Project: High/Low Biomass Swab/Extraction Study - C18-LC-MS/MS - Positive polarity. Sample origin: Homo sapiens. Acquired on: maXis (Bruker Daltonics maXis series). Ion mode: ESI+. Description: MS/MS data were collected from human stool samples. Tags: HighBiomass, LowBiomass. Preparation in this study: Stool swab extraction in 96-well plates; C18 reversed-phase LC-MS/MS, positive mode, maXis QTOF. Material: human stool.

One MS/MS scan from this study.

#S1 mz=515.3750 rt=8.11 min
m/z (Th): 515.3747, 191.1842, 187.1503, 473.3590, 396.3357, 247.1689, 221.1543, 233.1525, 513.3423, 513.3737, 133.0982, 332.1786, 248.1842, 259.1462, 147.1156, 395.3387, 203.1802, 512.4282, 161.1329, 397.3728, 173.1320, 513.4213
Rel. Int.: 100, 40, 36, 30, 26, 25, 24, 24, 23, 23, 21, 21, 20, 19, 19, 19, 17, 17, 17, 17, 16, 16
Tentative composition C32H51O5+.
